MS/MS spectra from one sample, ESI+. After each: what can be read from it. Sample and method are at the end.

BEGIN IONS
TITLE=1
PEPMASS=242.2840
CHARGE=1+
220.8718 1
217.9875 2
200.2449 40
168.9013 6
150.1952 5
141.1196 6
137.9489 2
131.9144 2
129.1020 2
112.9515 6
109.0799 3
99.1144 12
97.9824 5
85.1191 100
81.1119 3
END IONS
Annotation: Ion formula C16H36N+; adduct and structure open. Some main peaks are unassigned, so the spectrum may be mixed. Retention time: 1465 s.

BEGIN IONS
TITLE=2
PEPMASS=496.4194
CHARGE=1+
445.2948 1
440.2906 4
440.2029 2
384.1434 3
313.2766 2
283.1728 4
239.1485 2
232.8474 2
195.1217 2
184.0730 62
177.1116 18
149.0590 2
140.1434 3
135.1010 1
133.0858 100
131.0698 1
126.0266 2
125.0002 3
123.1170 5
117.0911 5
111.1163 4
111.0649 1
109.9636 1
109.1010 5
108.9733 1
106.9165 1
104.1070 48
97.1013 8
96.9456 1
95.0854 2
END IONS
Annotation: Small ions: 109.1010 C8H13+, 104.1070 C5H14NO+, 97.1013 C7H13+. Formula: undetermined. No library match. Retention time: 1466 s.

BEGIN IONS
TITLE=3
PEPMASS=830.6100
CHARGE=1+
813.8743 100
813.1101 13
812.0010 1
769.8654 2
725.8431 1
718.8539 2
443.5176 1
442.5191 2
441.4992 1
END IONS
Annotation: Best ion formula, uncertain: C42H86NO14+. What was isolated is the M+2 isotope of that ion. Retention time: 1467 s.

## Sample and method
Organism: Homo sapiens
Acquired on: LTQ Orbitrap Velos
Study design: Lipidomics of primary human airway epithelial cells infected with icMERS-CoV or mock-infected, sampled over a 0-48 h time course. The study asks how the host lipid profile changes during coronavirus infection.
Sample metadata: method: lipidomics LC-MS/MS positive mode, HSS T3 column, LTQ Orbitrap Velos; material: primary human airway epithelial cells; treatment: icMERS-CoV infection; time: 24 h
Project: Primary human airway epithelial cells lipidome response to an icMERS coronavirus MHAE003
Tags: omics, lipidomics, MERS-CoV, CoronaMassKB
